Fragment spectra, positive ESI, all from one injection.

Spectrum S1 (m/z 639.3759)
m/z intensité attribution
297.1598 33
298.1675 27
313.1896 76 C19H25N2O2+
350.2215 29
357.1799 235 C20H25N2O4+
358.1864 50
371.1993 42 C26H27O2+
373.2123 45
408.2281 99
409.2372 54 C26H33O4+
422.2426 238 C25H32N3O3+
423.2502 195
438.2732 298 C26H36N3O3+
464.2533 27
482.2632 1000 C27H36N3O5+
496.2814 83 C33H38NO3+
498.2952 129 C28H40N3O5+
514.2930 131 C33H40NO4+
563.3563 187 C33H47N4O4+ loss of C2H4O3
575.3184 29
607.3482 138 C34H47N4O6+ loss of CH4O
621.3597 21
Assignment: Ion formula probably C35H51N4O7+. This ion alone may not settle the call. RT = 6.9 min

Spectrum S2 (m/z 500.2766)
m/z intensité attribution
73.0644 24
117.0542 39
129.0906 23
131.0698 180 C6H11O3+
145.0853 38
182.0804 56 C9H12NO3+
194.1170 1000 C11H16NO2+
317.1852 431 C18H25N2O3+
357.1787 30
359.1239 23
375.1901 558 C20H27N2O5+
455.2176 33
500.2805 126
Assignment: Ion formula probably C27H38N3O6+. RT = 7.0 min

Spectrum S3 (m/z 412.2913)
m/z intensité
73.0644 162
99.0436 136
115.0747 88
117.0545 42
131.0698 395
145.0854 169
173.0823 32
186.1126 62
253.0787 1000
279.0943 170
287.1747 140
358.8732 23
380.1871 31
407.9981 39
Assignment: Ion formula probably C19H42NO8+. This scan alone may not settle the call. RT = 7.0 min

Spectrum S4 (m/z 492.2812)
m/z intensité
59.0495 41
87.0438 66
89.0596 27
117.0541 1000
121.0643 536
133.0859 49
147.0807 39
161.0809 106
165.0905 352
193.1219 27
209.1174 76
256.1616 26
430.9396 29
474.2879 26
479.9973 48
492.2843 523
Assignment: Low-mass fragments fit 165.0905 C10H13O2+, 121.0643 C8H9O+, 117.0541 C5H9O3+, 87.0438 C4H7O2+. RT = 7.1 min

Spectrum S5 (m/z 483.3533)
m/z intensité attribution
59.0494 859 C3H7O+
89.0926 76
115.0754 106 C6H11O2+
117.0904 1000 C6H13O2+
123.0937 91
157.0607 155
167.1753 89
175.1324 93 C9H19O3+
259.3191 96
327.3922 96
359.1932 243
422.2878 76
437.3197 130
479.9969 91
Assignment: Tentatively PPG (8), CC(O)COC(C)COC(C)COC(C)COC(C)COC(C)COC(C)COC(C)CO or a related isomer (C24H50O9, [M+H]+). This scan alone may not settle the call. RT = 7.1 min.
Possible structures for C24H50O9 [M+H]+ (probability): PPG (8), CC(O)COC(C)COC(C)COC(C)COC(C)COC(C)COC(C)COC(C)CO: 0.42; CC(O)COC(C)COC(C)COC(C)COCC(C)OCC(C)OCC(C)OCC(C)O: 0.17; not listed: 0.41

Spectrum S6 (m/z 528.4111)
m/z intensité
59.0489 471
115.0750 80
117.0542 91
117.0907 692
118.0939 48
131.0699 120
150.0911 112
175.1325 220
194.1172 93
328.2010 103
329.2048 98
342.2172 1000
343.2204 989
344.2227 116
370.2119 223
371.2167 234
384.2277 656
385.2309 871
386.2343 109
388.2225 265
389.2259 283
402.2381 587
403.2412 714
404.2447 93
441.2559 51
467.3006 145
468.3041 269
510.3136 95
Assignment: Ion C26H58NO9+, likely [M+NH4]+ of C26H54O9; structure open. Some main peaks are unassigned, so the spectrum may be mixed. RT = 7.1 min

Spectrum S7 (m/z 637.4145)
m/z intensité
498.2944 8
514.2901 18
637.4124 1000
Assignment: Ion formula probably C30H62NaO12+. This ion alone may not settle the call. RT = 7.1 min

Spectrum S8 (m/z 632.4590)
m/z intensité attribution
59.0492 50 C3H7O+
73.0643 199 C4H9O+
77.8799 20
87.0437 43 C4H7O2+
89.0593 72 C4H9O2+
103.0750 59 C5H11O2+
117.0540 674 C5H9O3+
129.0903 200 C7H13O2+
131.0697 1000 C6H11O3+
133.0851 53 C6H13O3+
145.0855 117 C7H13O3+
147.1014 24
161.0805 43 C7H13O4+
175.0954 65 C8H15O4+
200.1951 25
241.0252 21
257.9160 24
416.1796 23
425.3963 34
Assignment: Ion formula probably C30H66NO12+. RT = 7.2 min

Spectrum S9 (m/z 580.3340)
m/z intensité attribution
59.0495 39
87.0441 29
89.0597 36
117.0541 1000 C5H9O3+
121.0643 657 C8H9O+
133.0862 32
139.0761 25
147.0799 78 C10H11O+
161.0802 79 C7H13O4+
165.0906 379 C10H13O2+
209.1171 73 C12H17O3+
258.2458 22
320.1887 24
Assignment: Tentatively COC(=O)COCCOCCOCCOCCOCCOCCOCCOCCOCCOc1ccccc1 (C27H46O12, [M+NH4]+). RT = 7.2 min.
Possible structures for C27H46O12 [M+NH4]+ (probability): COC(=O)COCCOCCOCCOCCOCCOCCOCCOCCOCCOc1ccccc1: 0.57; O=C(O)CCOCCOCCOCCOCCOCCOCCOCCOCCOCCOc1ccccc1: 0.06; not listed: 0.37

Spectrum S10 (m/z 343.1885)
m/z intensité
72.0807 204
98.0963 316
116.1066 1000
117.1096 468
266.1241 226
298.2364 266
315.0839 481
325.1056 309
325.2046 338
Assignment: Ion formula probably C14H32O7P+. This scan alone may not settle the call. RT = 7.3 min

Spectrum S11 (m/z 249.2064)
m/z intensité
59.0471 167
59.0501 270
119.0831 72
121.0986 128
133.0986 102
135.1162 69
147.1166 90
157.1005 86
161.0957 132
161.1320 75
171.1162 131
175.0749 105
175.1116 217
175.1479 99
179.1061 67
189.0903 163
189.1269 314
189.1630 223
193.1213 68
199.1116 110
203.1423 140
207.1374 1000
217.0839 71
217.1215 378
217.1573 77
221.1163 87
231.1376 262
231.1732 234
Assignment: Ion formula probably C13H29O4+. The call may need more than this one scan. RT = 7.3 min

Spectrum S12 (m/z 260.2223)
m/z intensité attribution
70.0648 47 C4H8N+
88.0753 1000 C4H10NO+
89.0785 53
106.0859 629 C4H12NO2+ from *N(CCO)CCO
107.0891 46
199.1690 756 C12H23O2+ loss of C2H7NO
200.1724 125
242.2109 25
260.2231 413 C14H30NO3+ precursor
Assignment: Likely N,N-bis(2-hydroxyethyl)decanamide, CCCCCCCCCC(=O)N(CCO)CCO (C14H29NO3, [M+H]+). RT = 7.3 min.
Possible structures for C14H29NO3 [M+H]+ (probability): N,N-bis(2-hydroxyethyl)decanamide, CCCCCCCCCC(=O)N(CCO)CCO: 0.77; not listed: 0.23

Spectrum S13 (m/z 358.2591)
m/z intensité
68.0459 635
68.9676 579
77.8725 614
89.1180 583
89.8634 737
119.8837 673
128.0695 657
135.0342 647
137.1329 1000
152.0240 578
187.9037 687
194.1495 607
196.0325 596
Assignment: Composition C19H36NO5+; not identified further. This scan alone may not settle the call. RT = 7.3 min

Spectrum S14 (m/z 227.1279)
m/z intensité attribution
79.0526 26
91.0537 56 C7H7+
93.0696 72 C7H9+
94.0646 37
101.0582 32
107.0487 65 C7H7O+
107.0849 52 C8H11+
117.0695 249 C9H9+
119.0853 50 C9H11+
121.0644 415 C8H9O+
129.0542 53 C6H9O3+ loss of C6H10O
135.0800 750 C9H11O+ loss of C3H8O3
145.0644 68 C10H9O+ loss of C2H10O3
153.0906 57 C9H13O2+ loss of C3H6O2
157.1016 30
163.0750 1000 C10H11O2+ loss of C2H8O2
167.1063 145 C10H15O2+ loss of C2H4O2
171.0810 24
171.1167 51
181.0868 26
183.1180 25
185.0956 38
185.1309 44
195.1012 311 C11H15O3+ loss of CH4O
199.1100 52
199.1495 27
209.0966 36
209.1317 39
Assignment: Ion C12H19O4+, likely [M+H]+ of C12H18O4; structure open. RT = 7.4 min.
Possible structures for C12H18O4 [M+H]+ (probability): dimethyl deca-2,4-dienedioate, COC(=O)C=CC=CCCCCC(=O)OC: 0.12; COC(=O)C1=COC(OC)C2C(C)CCC12: 0.08; not listed: 0.80

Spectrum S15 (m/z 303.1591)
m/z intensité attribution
285.1480 540 C18H21O3+ loss of H2O
286.1513 133
303.1590 1000 C18H23O4+ precursor
Assignment: Ion C18H23O4+, likely [M+H]+ of C18H22O4; structure open. RT = 7.4 min

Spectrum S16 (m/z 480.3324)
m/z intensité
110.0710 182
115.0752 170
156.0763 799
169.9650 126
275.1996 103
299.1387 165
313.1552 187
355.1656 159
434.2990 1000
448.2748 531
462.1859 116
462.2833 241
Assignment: Composition C27H46NO6+; not identified further. This scan alone may not settle the call. RT = 7.4 min

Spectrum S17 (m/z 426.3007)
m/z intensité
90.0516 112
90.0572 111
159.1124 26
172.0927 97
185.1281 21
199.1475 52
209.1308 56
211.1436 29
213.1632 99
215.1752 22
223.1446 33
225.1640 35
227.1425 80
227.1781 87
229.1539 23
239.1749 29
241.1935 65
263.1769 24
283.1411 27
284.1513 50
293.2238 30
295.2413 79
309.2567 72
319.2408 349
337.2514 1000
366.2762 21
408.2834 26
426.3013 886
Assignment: Candidate ion formulas, none certain: C27H40NO3+ 0.74. If right, neutral C27H39NO3, [M+H]+. Assuming C27H40NO3+: fragment formulas: 337.2514 C24H33O+, 319.2408 C24H31+, 309.2567 C23H33+, 295.2413 C22H31+, 241.1935 C18H25+, 227.1781 C17H23+, 227.1425 C16H19O+, 213.1632 C16H21+, 209.1308 C16H17+, 199.1475 C15H19+. RT = 7.4 min

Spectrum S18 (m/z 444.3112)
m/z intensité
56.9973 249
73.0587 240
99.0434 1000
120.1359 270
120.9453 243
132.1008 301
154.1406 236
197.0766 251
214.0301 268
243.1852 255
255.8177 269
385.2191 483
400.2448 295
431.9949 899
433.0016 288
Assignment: Ion formula probably C27H42NO4+. RT = 7.4 min

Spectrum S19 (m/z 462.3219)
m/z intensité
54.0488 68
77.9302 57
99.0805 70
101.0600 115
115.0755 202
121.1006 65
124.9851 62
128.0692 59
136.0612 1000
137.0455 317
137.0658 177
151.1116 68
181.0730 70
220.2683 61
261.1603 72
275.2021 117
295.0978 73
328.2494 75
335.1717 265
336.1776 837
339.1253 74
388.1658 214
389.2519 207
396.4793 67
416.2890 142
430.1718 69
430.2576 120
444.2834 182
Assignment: Ion formula probably C27H44NO5+. RT = 7.4 min

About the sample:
Source given for the study: environmental samples
Instrument: LTQ Orbitrap Elite
Study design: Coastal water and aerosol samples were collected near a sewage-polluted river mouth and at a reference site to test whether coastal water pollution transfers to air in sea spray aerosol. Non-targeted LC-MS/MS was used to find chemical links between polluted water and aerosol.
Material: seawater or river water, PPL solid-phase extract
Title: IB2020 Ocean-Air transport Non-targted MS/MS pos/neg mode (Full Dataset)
